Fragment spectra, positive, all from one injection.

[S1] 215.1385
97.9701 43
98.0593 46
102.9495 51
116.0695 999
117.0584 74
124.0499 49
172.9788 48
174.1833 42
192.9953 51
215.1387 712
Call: Ion C10H19N2O3+, likely [M+H]+ of C10H18N2O3; structure open. A better scan would help confirm this. (p = 0.92). Observed at 0.6 min.
Annotated peaks: 98.0593 C5H8NO+; 116.0695 C5H10NO2+ (C5H9NO lost); 215.1387 precursor

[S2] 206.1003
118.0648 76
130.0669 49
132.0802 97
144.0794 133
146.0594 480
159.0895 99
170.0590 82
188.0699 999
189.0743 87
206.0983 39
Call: By mass alone: 132.0802 C9H10N+, 118.0648 C8H8N+. No formula scored well. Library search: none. Observed at 1.4 min.

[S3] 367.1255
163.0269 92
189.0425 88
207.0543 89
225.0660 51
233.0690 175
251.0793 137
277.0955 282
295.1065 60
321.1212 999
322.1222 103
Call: Ion C18H18F3N2O3+, likely [M+H]+ of C18H17F3N2O3; structure open. A better scan would help confirm this. (p = 0.80). Observed at 2.1 min.
Possible structures for C18H17F3N2O3 [M+H]+ (probability): Ridogrel, O=C(O)CCCCON=C(c1cccnc1)c1cccc(C(F)(F)F)c1: 0.25; other: 0.75
Annotated peaks: 251.0793 C13H10F3N2+; 321.1212 C17H16F3N2O+ (CH2O2 lost)

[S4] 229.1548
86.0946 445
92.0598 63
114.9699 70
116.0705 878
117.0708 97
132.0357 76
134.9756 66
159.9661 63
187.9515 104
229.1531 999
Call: Ion C11H21N2O3+, likely [M+H]+ of C11H20N2O3; structure open. A better scan would help confirm this. (p = 0.93). Observed at 1.6 min.
Possible structures for C11H20N2O3 [M+H]+ (probability): H-Ile-Pro-OH, CCC(C)C(N)C(=O)N1CCCC1C(=O)O: 0.09; Leucylproline, CC(C)CC(N)C(=O)N1CCCC1C(=O)O: 0.07; other: 0.84
Annotated peaks: 116.0705 C5H10NO2+; 229.1531 precursor

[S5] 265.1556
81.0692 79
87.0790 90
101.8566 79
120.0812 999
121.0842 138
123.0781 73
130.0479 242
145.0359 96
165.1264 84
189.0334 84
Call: Ion C14H21N2O3+, likely [M+H]+ of C14H20N2O3; structure open. A better scan would help confirm this. (p = 0.89). Observed at 2.1 min.
Possible structures for C14H20N2O3 [M+H]+ (probability): Phenylalanylvaline, CC(C)C(NC(=O)C(N)Cc1ccccc1)C(=O)O: 0.13; other: 0.87
Annotated peaks: 81.0692 C6H9+; 120.0812 C8H10N+; 165.1264 C11H17O+

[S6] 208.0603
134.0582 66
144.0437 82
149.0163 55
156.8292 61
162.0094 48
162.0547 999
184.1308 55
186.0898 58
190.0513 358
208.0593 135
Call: Ion C10H10NO4+, likely [M+H]+ of C10H9NO4; structure open. A better scan would help confirm this. (p = 0.92). Observed at 2.0 min.
Annotated peaks: 144.0437 C9H6NO+ (CH2O2 + H2O lost); 162.0547 C9H8NO2+ (CH2O2 lost); 208.0593 precursor

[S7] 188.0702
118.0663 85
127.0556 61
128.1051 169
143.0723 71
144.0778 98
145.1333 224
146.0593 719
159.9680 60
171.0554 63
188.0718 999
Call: Neutral losses: C2H2O to 146.0593. No formula scored well. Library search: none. Observed at 1.4 min.

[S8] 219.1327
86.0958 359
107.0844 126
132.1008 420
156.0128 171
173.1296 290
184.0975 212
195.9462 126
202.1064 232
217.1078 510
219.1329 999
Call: Composition C9H19N2O4+; not identified further. A better scan would help confirm this. Observed at 0.8 min.

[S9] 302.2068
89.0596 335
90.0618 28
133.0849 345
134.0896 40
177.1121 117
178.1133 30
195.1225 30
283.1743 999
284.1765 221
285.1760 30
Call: Likely magnesium adduct ion: MgC16H31O2Na+. (p = 0.53). Observed at 2.1 min.

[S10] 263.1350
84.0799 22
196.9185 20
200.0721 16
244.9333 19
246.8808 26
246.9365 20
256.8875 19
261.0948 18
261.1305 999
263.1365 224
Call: Ion formula probably C12H20N2NaO3+. Another ion of the same compound would help confirm this. Observed at 1.8 min.

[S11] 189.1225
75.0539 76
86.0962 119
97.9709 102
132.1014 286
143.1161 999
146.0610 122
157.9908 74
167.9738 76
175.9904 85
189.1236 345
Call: Composition C8H17N2O3+; not identified further. A better scan would help confirm this. Observed at 0.9 min.

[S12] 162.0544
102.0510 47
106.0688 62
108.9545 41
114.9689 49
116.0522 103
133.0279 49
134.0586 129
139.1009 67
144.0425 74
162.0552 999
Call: Ion formula probably C9H8NO2+. Observed at 0.6 min.

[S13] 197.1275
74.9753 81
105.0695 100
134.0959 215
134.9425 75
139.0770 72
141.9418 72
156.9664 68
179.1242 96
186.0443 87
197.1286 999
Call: By mass alone: 134.0959 C9H12N+, 105.0695 C8H9+. No formula scored well. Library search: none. Observed at 2.0 min.

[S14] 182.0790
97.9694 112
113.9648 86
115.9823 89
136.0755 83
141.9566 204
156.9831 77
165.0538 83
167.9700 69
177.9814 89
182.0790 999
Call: Reads as inorganic or metal-containing ion. A better scan would help confirm this. (p = 0.77). Observed at 0.7 min.

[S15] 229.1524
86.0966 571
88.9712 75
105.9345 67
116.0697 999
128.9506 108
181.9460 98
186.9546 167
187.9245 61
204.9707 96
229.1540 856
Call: By mass alone: 116.0697 C5H10NO2+, 86.0966 C5H12N+. Commonly read as 86.0966 (leucine or isoleucine immonium), though other structures fit. No formula scored well. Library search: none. Observed at 1.6 min.

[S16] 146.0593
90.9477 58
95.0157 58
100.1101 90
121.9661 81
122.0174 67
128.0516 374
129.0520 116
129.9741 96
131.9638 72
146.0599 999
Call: Ion formula probably C9H8NO+. A better scan would help confirm this. Observed at 0.9 min.

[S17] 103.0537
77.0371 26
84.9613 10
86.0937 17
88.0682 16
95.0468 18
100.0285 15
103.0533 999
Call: Composition C8H7+; not identified further. A better scan would help confirm this. Observed at 0.7 min.

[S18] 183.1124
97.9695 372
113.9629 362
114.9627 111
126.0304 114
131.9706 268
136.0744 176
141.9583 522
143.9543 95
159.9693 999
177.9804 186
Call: Ion formula probably C9H15N2O2+. Another ion of the same compound would help confirm this. Some main peaks are unassigned, so the spectrum may be mixed. Observed at 1.2 min.

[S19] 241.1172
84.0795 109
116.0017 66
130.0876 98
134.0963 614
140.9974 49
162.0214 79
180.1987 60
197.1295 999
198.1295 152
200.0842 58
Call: Ion formula probably C11H17N2O4+. A better scan would help confirm this. Observed at 2.0 min.

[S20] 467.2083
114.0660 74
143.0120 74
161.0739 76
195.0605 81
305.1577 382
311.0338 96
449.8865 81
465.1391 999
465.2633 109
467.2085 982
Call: By mass alone: 114.0660 C4H8N3O+. No formula scored well. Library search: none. Observed at 2.1 min.

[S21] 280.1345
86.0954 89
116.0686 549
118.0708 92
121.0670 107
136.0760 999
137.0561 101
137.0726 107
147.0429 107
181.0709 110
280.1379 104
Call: Ion C18H18NO2+, likely [M+H]+ of C18H17NO2; structure open. A better scan would help confirm this. (p = 0.70). Observed at 1.3 min.
Annotated peaks: 136.0760 C8H10NO+; 147.0429 C9H7O2+

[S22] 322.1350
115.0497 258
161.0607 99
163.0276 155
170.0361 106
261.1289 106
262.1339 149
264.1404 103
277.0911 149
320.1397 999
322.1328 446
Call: By mass alone: 115.0497 C4H7N2O2+. No formula scored well. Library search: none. Observed at 2.1 min.

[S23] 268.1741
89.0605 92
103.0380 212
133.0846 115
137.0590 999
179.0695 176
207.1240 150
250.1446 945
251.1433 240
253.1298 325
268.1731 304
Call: Ion formula probably C14H23N2O3+. What was isolated is the M+1 isotope of that ion. Observed at 1.8 min.

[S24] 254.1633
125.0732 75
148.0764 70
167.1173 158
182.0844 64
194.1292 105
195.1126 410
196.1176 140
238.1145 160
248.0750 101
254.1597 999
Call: No formula scored well. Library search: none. Observed at 0.7 min.

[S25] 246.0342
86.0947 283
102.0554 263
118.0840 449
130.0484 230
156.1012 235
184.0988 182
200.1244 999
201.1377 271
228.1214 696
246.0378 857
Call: No formula scored well. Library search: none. Observed at 0.6 min.

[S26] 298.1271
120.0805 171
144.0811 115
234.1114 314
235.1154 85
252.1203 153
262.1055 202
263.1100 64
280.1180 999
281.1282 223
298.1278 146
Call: Ion C14H20NO6+, likely [M+H]+ of C14H19NO6; structure open. A better scan would help confirm this. (p = 0.90). Observed at 0.7 min.
Possible structures for C14H19NO6 [M+H]+ (probability): O=C(O)C(Cc1ccccc1)NCC1(O)OCC(O)C1O: 0.20; O=C(O)C(Cc1ccccc1)NCC(=O)C(O)C(O)CO: 0.09; other: 0.71
Annotated peaks: 120.0805 C8H10N+; 144.0811 C10H10N+; 234.1114 C13H16NO3+ (CH2O2 + H2O lost); 280.1180 C14H18NO5+ (H2O lost); 298.1278 precursor

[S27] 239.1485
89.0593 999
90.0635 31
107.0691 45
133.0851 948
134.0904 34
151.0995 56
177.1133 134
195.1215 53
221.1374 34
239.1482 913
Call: Likely pentaethylene glycol, OCCOCCOCCOCCOCCO (C10H22O6, [M+H]+). (p = 0.75). Observed at 1.8 min.
Possible structures for C10H22O6 [M+H]+ (probability): pentaethylene glycol, OCCOCCOCCOCCOCCO: 0.75; other: 0.25
Annotated peaks: 89.0593 C4H9O2+; 133.0851 C6H13O3+; 195.1215 C8H19O5+ (C2H4O lost); 239.1482 precursor

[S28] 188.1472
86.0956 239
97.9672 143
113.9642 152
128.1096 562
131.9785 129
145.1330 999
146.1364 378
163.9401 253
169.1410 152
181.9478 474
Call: By mass alone: 86.0956 C5H12N+. Commonly read as 86.0956 (leucine or isoleucine immonium), though other structures fit. No formula scored well. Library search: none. Observed at 1.2 min.

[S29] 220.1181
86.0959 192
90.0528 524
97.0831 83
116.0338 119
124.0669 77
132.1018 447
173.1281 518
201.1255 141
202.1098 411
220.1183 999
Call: Ion C9H18NO5+, likely [M+H]+ of C9H17NO5; structure open. Observed at 0.8 min.

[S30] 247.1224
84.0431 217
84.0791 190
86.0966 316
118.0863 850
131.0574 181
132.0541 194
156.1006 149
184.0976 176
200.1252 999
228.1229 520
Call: By mass alone: 118.0863 C5H12NO2+, 86.0966 C5H12N+. Commonly read as 86.0966 (leucine or isoleucine immonium), though other structures fit. No formula scored well. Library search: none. Observed at 0.6 min.

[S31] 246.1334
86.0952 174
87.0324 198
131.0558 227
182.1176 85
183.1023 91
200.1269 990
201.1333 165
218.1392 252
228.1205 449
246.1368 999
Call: Neutral losses: CO to 218.1392, CH2O2 to 200.1269. No formula scored well. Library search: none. Observed at 0.5 min.

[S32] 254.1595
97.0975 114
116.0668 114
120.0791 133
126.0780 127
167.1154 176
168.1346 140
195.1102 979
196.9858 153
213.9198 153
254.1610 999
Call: Ion C11H20N5O2+, likely [M+H]+ of C11H19N5O2; structure open. A better scan would help confirm this. (p = 0.78). Observed at 0.6 min.
Possible structures for C11H19N5O2 [M+H]+ (probability): Verpacamide A, NC(N)=NCCCC1NC(=O)C2CCCN2C1=O: 0.47; other: 0.53
Annotated peaks: 167.1154 C7H13N5+•; 195.1102 C8H13N5O+•; 254.1610 precursor

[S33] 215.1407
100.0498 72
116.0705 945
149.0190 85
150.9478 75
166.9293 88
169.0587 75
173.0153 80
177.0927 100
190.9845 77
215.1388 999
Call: By mass alone: 116.0705 C5H10NO2+. No formula scored well. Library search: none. Observed at 0.6 min.

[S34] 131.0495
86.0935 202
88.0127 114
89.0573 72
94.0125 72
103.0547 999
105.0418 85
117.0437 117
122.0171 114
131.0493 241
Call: Composition C9H7O+; not identified further. (p = 0.98). Observed at 0.7 min.
Possible structures for C9H8O2 [M+H-H2O]+ (probability): Cinnamic acid, O=C(O)C=Cc1ccccc1: 0.30; other: 0.70
Annotated peaks: 103.0547 C8H7+ (CO lost); 131.0493 precursor

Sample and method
Organism or sample type: Homo sapiens
MS platform: maXis impact HD
Sample: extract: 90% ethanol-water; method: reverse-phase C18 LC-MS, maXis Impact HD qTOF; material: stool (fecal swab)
Title: American Gut Phase 1 - Metabolomics
MassIVE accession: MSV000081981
